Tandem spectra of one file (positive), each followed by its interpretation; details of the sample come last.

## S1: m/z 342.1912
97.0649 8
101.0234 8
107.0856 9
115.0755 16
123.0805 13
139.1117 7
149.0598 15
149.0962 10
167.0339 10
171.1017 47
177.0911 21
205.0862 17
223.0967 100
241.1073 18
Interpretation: Ion C17H28NO6+, likely [M+NH4]+ of C17H24O6; structure open. (p = 0.90). tR 9.0 min.
Fragment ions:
  97.0649 C6H9O+
  101.0234 C4H5O3+
  107.0856 C8H11+
  115.0755 C6H11O2+
  123.0805 C8H11O+
  139.1117 C9H15O+
  149.0598 C9H9O2+
  149.0962 C10H13O+
  167.0339 C8H7O4+
  171.1017 C9H15O3+
  177.0911 C11H13O2+
  223.0967 C12H15O4+
  241.1073 C12H17O5+

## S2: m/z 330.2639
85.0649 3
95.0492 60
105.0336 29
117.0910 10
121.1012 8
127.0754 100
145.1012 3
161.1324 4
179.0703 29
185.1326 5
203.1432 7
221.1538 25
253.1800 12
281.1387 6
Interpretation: Ion C18H36NO4+, likely [M+NH4]+ of C18H32O4; structure open. (p = 0.88). tR 9.0 min.
Fragment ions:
  95.0492 C6H7O+
  105.0336 C7H5O+
  117.0910 C6H13O2+
  121.1012 C9H13+
  127.0754 C7H11O2+
  253.1800 C15H25O3+ (C3H11NO lost)

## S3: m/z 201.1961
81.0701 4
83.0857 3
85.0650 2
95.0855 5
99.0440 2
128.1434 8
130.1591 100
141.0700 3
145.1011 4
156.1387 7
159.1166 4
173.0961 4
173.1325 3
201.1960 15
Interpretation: Ion C11H25N2O+, likely [M+H]+ of C11H24N2O; structure open. (p = 0.86). tR 9.0 min.
Fragment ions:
  95.0855 C7H11+
  128.1434 C8H18N+ (C3H7NO lost)
  130.1591 C8H20N+ (C3H5NO lost)
  156.1387 C9H18NO+ (C2H7N lost)
  201.1960 C11H25N2O+ precursor

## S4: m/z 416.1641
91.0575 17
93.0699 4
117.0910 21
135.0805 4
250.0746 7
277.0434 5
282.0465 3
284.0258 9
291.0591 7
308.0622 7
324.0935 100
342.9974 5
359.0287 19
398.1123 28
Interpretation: Low-mass fragments fit 117.0910 C6H13O2+. Formula candidates: C21H26N3O4S+, score 0.49. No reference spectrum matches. tR 9.0 min.

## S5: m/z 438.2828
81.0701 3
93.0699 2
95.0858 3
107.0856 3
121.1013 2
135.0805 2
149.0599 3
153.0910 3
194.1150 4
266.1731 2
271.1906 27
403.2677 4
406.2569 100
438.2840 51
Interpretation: Tentative composition C22H41NNaO6+. (p = 0.53). tR 9.0 min.
Fragment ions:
  271.1906 C15H27O4+
  406.2569 C21H37NNaO5+ (CH4O lost)
  438.2840 C22H41NNaO6+ precursor

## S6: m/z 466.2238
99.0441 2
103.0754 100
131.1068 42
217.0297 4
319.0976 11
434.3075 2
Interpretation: Low-mass fragments fit 131.1068 C7H15O2+, 103.0754 C5H11O2+. Formula candidates: C27H32NO6+, score 0.15; C22H37NNaO6S+, score 0.08. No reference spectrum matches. tR 9.0 min.

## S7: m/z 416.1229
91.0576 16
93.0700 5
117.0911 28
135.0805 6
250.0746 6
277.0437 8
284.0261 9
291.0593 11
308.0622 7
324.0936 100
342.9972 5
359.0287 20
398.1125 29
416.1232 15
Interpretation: Neutral losses: H2O to 398.1125. Low-mass fragments fit 135.0805 C9H11O+, 117.0911 C6H13O2+, 93.0700 C7H9+. No confident formula. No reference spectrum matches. tR 9.0 min.

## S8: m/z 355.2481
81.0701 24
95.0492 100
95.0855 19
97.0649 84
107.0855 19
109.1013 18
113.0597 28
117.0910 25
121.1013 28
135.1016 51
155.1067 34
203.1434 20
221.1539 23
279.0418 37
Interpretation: Ion C20H35O5+, likely [M+H]+ of C20H34O5; structure open. (p = 0.78). tR 9.0 min.
Fragment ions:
  81.0701 C6H9+
  95.0492 C6H7O+
  95.0855 C7H11+
  97.0649 C6H9O+
  107.0855 C8H11+
  109.1013 C8H13+
  113.0597 C6H9O2+
  117.0910 C6H13O2+
  121.1013 C9H13+
  135.1016 C6H15O3+
  155.1067 C9H15O2+
  221.1539 C14H21O2+

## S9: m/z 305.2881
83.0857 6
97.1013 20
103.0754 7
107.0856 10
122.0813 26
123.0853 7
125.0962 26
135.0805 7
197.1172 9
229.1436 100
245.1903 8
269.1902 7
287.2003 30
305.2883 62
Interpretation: Tentative composition C17H38NO3+. The selected precursor is its M+1 isotope peak. tR 9.1 min.

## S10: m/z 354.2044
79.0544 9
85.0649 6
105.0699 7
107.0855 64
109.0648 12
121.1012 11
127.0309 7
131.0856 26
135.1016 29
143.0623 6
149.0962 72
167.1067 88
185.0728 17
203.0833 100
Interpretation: Low-mass fragments fit 167.1067 C10H15O2+, 149.0962 C10H13O+, 135.1016 C6H15O3+, 131.0856 C10H11+, 121.1012 C9H13+, 109.0648 C7H9O+, 107.0855 C8H11+, 105.0699 C8H9+, 85.0649 C5H9O+, 79.0544 C6H7+. No confident formula. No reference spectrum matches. tR 9.1 min.

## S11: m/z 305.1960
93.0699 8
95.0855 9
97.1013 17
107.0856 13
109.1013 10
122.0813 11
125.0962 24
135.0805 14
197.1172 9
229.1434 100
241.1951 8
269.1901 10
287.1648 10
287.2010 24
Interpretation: Tentatively bis(2-methoxyethyl) nonanedioate, COCCOC(=O)CCCCCCCC(=O)OCCOC or a related isomer (C15H28O6, [M+H]+). (p = 0.51). tR 9.1 min.
Chance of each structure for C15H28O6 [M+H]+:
  bis(2-methoxyethyl) nonanedioate, COCCOC(=O)CCCCCCCC(=O)OCCOC: 27%
  COCCOCCOC(=O)CCCCCCCCC(=O)O (in silico): 4%
  something else: 69%
Fragment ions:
  93.0699 C7H9+
  95.0855 C7H11+
  97.1013 C7H13+
  107.0856 C8H11+
  109.1013 C8H13+
  125.0962 C8H13O+
  135.0805 C9H11O+
  229.1434 C12H21O4+ (C3H8O2 lost)

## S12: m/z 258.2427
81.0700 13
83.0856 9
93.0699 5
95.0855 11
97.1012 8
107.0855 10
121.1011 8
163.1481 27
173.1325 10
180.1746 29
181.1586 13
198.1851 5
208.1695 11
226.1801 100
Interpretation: Ion formula C15H32NO2+; adduct and structure open. Much of the strong signal is not assigned to this ion. tR 9.2 min.

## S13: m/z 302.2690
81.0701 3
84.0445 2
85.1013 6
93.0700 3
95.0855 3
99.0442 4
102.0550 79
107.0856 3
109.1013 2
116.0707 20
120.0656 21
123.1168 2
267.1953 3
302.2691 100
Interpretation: Tentative composition C17H36NO3+. (p = 0.82). tR 9.2 min.
Fragment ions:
  85.1013 C6H13+
  99.0442 C5H7O2+
  102.0550 C4H8NO2+
  116.0707 C5H10NO2+
  120.0656 C4H10NO3+
  302.2691 C17H36NO3+ precursor

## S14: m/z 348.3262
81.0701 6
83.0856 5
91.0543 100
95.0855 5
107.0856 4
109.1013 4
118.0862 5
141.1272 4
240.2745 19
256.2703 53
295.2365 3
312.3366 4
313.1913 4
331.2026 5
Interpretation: Ion C23H42NO+, likely [M]+ of C23H42NO; structure open. Likely class: Benzene and substituted derivatives. A better scan would help confirm this. (p = 0.80). tR 9.2 min.
Fragment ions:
  81.0701 C6H9+
  83.0856 C6H11+
  91.0543 C7H7+
  95.0855 C7H11+
  141.1272 C9H17O+

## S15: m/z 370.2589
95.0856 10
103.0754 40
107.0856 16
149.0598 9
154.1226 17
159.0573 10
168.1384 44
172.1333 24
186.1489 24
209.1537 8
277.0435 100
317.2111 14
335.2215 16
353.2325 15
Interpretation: Ion formula C20H36NO5+; adduct and structure open. (p = 0.99). tR 9.3 min.
Fragment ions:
  95.0856 C7H11+
  103.0754 C5H11O2+
  107.0856 C8H11+
  149.0598 C9H9O2+
  154.1226 C9H16NO+
  168.1384 C10H18NO+
  172.1333 C9H18NO2+
  186.1489 C10H20NO2+
  209.1537 C13H21O2+
  317.2111 C20H29O3+ (2 H2O + NH3 lost)
  335.2215 C20H31O4+ (H2O + NH3 lost)
  353.2325 C20H33O5+ (NH3 lost)

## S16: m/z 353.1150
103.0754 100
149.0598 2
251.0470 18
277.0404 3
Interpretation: Ion C17H22O6P+, likely [M+H]+ of C17H21O6P; structure open. Likely class: Organic phosphoric acids and derivatives. (p = 0.74). tR 9.3 min.
Chance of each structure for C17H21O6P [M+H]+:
  COCCOCCOP(=O)(Oc1ccccc1)Oc1ccccc1 (in silico): 18%
  something else: 82%
Fragment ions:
  103.0754 C5H11O2+
  251.0470 C12H12O4P+

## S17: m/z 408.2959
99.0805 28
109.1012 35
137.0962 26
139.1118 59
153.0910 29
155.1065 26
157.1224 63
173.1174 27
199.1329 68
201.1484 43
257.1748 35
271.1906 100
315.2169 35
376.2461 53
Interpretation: Tentative composition C20H42NO7+. A better scan would help confirm this. (p = 0.82). tR 9.3 min.
Fragment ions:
  99.0805 C6H11O+
  109.1012 C8H13+
  137.0962 C9H13O+
  139.1118 C9H15O+
  153.0910 C9H13O2+
  155.1065 C9H15O2+
  157.1224 C9H17O2+
  173.1174 C9H17O3+
  199.1329 C11H19O3+
  201.1484 C11H21O3+
  315.2169 C17H31O5+ (C3H11NO2 lost)

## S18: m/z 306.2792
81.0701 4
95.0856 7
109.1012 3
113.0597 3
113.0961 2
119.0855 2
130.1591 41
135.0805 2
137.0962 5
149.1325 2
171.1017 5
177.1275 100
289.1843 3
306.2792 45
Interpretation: Ion C20H36NO+, likely [M+H]+ of C20H35NO; structure open. Likely class: Benzene and substituted derivatives. (p = 0.85). tR 9.3 min.
Chance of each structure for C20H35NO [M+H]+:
  2-tert-butyl-6-[(dibutylamino)methyl]-4-methylphenol, CCCCN(CCCC)Cc1cc(C)cc(C(C)(C)C)c1O: 38%
  something else: 62%
Fragment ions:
  81.0701 C6H9+
  95.0856 C7H11+
  130.1591 C8H20N+
  137.0962 C9H13O+
  177.1275 C12H17O+
  306.2792 C20H36NO+ precursor

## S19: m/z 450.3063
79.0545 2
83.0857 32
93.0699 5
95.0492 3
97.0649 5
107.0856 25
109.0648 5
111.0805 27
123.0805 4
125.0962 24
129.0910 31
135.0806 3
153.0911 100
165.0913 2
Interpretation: Tentative composition C22H44NO8+. (p = 0.67). tR 9.3 min.
Fragment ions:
  83.0857 C6H11+
  93.0699 C7H9+
  97.0649 C6H9O+
  107.0856 C8H11+
  109.0648 C7H9O+
  111.0805 C7H11O+
  125.0962 C8H13O+
  129.0910 C7H13O2+
  153.0911 C9H13O2+

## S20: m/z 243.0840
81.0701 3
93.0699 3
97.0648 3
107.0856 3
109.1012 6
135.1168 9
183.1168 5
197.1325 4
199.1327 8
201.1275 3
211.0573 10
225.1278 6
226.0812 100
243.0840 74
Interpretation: Ion C15H15OS+, likely [M+H]+ of C15H14OS; structure open. (p = 0.87). tR 9.3 min.
Chance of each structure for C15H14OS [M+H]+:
  9,9-dimethylthioxanthene 10-oxide, CC1(C)c2ccccc2S(=O)c2ccccc21: 10%
  2,7-dimethyl-9H-thioxanthene 10-oxide, Cc1ccc2c(c1)Cc1cc(C)ccc1S2=O: 7%
  2-ethyl-8-methyldibenzothiophene 5-oxide, CCc1ccc2c(c1)-c1cc(C)ccc1S2=O: 4%
  1,2-dimethyl-9H-thioxanthene 10-oxide, Cc1ccc2c(c1C)Cc1ccccc1S2=O: 4%
  something else: 75%
Fragment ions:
  183.1168 C14H15+ (COS lost)
  211.0573 C14H11S+ (CH4O lost)
  226.0812 C15H14S+•
  243.0840 C15H15OS+ precursor

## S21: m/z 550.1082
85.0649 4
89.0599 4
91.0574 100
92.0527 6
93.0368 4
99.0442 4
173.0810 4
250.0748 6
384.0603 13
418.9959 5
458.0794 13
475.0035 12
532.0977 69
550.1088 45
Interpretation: Neutral losses: H2O to 532.0977. Formula candidates: C17H28NO17S+, score 0.59. Assuming C17H28NO17S+: fragments: 532.0977 C17H26NO16S+, 458.0794 C14H20NO16+, 384.0603 C12H18NO11S+, 250.0748 C9H16NO5S+, 173.0810 C8H13O4+, 93.0368 C3H9OS+, 92.0527 C3H10NS+, 91.0574 C4H11S+. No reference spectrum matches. tR 9.3 min.

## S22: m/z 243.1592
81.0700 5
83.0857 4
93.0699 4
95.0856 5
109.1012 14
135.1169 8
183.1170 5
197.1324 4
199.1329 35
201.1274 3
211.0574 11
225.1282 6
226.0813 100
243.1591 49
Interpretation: Tentative composition C13H23O4+. tR 9.3 min.

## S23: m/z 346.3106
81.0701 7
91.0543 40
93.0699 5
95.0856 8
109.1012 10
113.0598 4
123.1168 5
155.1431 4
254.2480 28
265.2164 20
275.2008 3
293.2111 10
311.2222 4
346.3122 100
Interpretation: Tentatively CC(=O)CCCCCCCCCCCC[N+](C)(C)Cc1ccccc1 or a related isomer (C23H40NO, [M]+). (p = 0.50). tR 9.3 min.
Chance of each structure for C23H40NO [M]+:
  CC(=O)CCCCCCCCCCCC[N+](C)(C)Cc1ccccc1: 37%
  something else: 63%
Fragment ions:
  81.0701 C6H9+
  91.0543 C7H7+
  93.0699 C7H9+
  95.0856 C7H11+
  109.1012 C8H13+
  123.1168 C9H15+
  155.1431 C10H19O+
  254.2480 C16H32NO+ (C7H8 lost)
  346.3122 C23H40NO+ precursor

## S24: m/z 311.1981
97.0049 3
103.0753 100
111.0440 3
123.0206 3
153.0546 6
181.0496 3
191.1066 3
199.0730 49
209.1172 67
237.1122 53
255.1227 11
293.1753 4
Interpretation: Tentative composition C14H32O5P+. This spectrum alone may not be enough to confirm it. (p = 0.58). tR 9.4 min.
Chance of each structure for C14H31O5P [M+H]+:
  CCCCOCCOP(=O)(OCCCC)OCCCC (in silico): 11%
  something else: 89%
Fragment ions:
  103.0753 C5H11O2+
  199.0730 C6H16O5P+

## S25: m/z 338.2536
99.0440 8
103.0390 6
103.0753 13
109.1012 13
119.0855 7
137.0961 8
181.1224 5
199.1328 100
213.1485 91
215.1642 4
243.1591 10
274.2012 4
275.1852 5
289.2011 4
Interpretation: Ion C16H36NO6+, likely [M+NH4]+ of C16H32O6; structure open. Much of the strong signal is not assigned to this ion. tR 9.4 min.

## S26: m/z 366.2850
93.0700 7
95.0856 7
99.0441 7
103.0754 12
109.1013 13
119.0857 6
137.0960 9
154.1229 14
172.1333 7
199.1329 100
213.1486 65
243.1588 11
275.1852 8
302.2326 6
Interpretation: Tentative composition C18H40NO6+. Another ion of the same compound would help confirm this. (p = 0.72). tR 9.4 min.
Fragment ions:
  93.0700 C7H9+
  95.0856 C7H11+
  99.0441 C5H7O2+
  103.0754 C5H11O2+
  109.1013 C8H13+
  119.0857 C9H11+
  137.0960 C9H13O+
  154.1229 C9H16NO+
  172.1333 C9H18NO2+
  199.1329 C11H19O3+
  302.2326 C16H32NO4+ (C2H8O2 lost)

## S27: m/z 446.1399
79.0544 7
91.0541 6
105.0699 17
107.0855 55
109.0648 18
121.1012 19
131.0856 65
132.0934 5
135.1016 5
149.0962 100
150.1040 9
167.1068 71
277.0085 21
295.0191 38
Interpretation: Low-mass fragments fit 167.1068 C10H15O2+, 149.0962 C10H13O+, 135.1016 C6H15O3+, 131.0856 C10H11+, 121.1012 C9H13+, 109.0648 C7H9O+, 107.0855 C8H11+, 105.0699 C8H9+, 91.0541 C7H7+, 79.0544 C6H7+. No confident formula. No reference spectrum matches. tR 9.4 min.

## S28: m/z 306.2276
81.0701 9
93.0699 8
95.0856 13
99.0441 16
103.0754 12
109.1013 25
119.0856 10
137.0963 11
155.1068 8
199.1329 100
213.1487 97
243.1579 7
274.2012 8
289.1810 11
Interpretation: Ion formula C15H32NO5+; adduct and structure open. Another ion of the same compound would help confirm this. (p = 0.93). tR 9.4 min.
Fragment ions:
  81.0701 C6H9+
  93.0699 C7H9+
  95.0856 C7H11+
  99.0441 C5H7O2+
  103.0754 C5H11O2+
  109.1013 C8H13+
  119.0856 C9H11+
  137.0963 C9H13O+
  155.1068 C9H15O2+
  213.1487 C12H21O3+ (C3H11NO2 lost)
  274.2012 C14H28NO4+ (CH4O lost)

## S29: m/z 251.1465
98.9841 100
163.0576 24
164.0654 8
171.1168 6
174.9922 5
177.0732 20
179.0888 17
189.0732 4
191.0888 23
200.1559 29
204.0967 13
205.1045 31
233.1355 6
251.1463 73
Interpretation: Tentative composition C15H23OS+. A better scan would help confirm this. (p = 0.85). tR 9.4 min.
Fragment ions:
  163.0576 C10H11S+ (C5H12O lost)
  171.1168 C13H15+ (C2H8OS lost)
  177.0732 C11H13S+ (C4H10O lost)
  179.0888 C11H15S+ (C4H8O lost)
  191.0888 C12H15S+ (C3H8O lost)
  200.1559 C15H20+•
  204.0967 C13H16S+•
  205.1045 C13H17S+ (C2H6O lost)
  233.1355 C15H21S+ (H2O lost)
  251.1463 C15H23OS+ precursor

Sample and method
Source given for the study: environmental samples
Acquired on: Q Exactive
Study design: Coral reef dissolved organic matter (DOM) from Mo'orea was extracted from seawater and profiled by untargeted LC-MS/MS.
Run details: setting: coral reef, Mo'orea; method: Q Exactive LC-MS/MS, PPL extract; material: seawater DOM (PPL extract)
Dataset: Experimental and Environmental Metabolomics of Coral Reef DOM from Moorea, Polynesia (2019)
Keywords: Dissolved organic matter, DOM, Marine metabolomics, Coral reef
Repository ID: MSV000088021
